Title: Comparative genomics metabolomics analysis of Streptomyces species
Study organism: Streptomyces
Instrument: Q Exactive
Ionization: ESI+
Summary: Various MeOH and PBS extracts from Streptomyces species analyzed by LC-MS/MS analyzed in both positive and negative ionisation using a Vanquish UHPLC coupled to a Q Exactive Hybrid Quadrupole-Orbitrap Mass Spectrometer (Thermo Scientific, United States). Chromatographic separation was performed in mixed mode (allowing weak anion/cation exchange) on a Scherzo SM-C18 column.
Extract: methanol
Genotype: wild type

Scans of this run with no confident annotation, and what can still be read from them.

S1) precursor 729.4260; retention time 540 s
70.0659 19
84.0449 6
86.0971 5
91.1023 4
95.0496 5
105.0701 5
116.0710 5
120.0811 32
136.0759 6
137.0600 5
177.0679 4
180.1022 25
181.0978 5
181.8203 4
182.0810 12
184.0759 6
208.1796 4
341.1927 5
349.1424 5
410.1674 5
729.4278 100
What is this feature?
Low-mass fragments fit 137.0600 C8H9O2+, 136.0759 C8H10NO+, 120.0811 C8H10N+, 116.0710 C5H10NO2+, 105.0701 C8H9+, 95.0496 C6H7O+, 84.0449 C4H6NO+.

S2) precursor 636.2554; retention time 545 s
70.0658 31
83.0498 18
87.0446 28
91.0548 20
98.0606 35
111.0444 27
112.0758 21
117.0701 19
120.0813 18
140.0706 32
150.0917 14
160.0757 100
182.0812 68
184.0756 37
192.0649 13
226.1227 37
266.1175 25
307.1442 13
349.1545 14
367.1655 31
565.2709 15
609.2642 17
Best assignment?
Low-mass fragments fit 160.0757 C10H10NO+, 150.0917 C9H12NO+, 140.0706 C7H10NO2+, 120.0813 C8H10N+, 117.0701 C9H9+, 112.0758 C6H10NO+, 111.0444 C6H7O2+, 98.0606 C5H8NO+, 91.0548 C7H7+, 87.0446 C4H7O2+, 83.0498 C5H7O+. Candidate ion formulas, none certain: C33H38N3O10+ 0.15.

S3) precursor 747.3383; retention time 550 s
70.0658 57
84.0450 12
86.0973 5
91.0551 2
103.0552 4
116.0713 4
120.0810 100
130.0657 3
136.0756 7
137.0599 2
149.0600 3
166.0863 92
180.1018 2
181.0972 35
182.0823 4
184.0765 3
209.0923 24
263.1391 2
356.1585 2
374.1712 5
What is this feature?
Ion formula probably C38H47N6O10+.
Chance of each structure for C19H23N3O5 [2M+H]+: O=C1CCC(C(=O)NC(Cc2ccccc2)C(=O)N2CCCC2C(=O)O)N1: 0.07 | O=C1CCC(C(=O)N2CCCC2C(=O)NC(Cc2ccccc2)C(=O)O)N1 (in silico): 0.03 | other: 0.90
Peak formulas, by exact mass: 374.1712: C19H24N3O5+ | 209.0923: C10H13N2O3+ | 181.0972: C9H13N2O2+ | 166.0863: C9H12NO2+ | 136.0756: C8H10NO+ | 120.0810: C8H10N+ | 116.0713: C5H10NO2+ | 86.0973: C5H12N+ | 84.0450: C4H6NO+ | 70.0658: C4H8N+

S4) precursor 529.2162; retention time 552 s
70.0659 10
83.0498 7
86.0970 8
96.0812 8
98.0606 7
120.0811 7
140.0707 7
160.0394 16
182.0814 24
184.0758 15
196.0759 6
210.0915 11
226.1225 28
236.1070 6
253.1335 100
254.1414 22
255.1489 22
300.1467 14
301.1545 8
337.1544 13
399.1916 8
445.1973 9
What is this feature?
Low-mass fragments fit 140.0707 C7H10NO2+, 120.0811 C8H10N+, 98.0606 C5H8NO+, 96.0812 C6H10N+, 86.0970 C5H12N+, 83.0498 C5H7O+.

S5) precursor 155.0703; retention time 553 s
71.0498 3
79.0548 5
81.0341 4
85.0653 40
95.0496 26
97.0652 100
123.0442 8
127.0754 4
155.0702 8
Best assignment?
Composition C8H11O3+; not identified further. This scan alone may not settle the call.
Peak formulas, by exact mass: 155.0702: precursor | 127.0754: C7H11O2+ (CO lost) | 123.0442: C7H7O2+ (CH4O lost) | 97.0652: C6H9O+ (C2H2O2 lost) | 95.0496: C6H7O+ (C2H4O2 lost) | 85.0653: C5H9O+ (C3H2O2 lost) | 79.0548: C6H7+ (C2H4O3 lost)

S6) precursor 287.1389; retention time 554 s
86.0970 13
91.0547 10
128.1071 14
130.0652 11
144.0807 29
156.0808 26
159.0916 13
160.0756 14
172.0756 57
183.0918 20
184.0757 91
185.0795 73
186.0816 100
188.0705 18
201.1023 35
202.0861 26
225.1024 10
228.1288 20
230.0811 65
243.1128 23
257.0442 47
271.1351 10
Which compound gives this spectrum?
Low-mass fragments fit 172.0756 C11H10NO+, 160.0756 C10H10NO+, 159.0916 C10H11N2+, 156.0808 C11H10N+, 144.0807 C10H10N+, 130.0652 C9H8N+, 128.1071 C7H14NO+, 91.0547 C7H7+, 86.0970 C5H12N+.

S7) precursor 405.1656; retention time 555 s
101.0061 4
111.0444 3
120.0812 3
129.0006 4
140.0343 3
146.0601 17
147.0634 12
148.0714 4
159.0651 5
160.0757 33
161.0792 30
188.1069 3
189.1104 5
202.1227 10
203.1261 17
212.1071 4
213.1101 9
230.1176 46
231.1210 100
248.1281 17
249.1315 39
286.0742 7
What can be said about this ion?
Low-mass fragments fit 160.0757 C10H10NO+, 146.0601 C9H8NO+.

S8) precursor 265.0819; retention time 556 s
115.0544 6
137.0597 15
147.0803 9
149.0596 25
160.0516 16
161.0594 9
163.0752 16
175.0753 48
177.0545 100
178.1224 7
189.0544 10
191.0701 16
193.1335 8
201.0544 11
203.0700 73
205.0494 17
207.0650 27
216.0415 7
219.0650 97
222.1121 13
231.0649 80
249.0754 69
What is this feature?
Ion formula probably C12H13N2O5+.
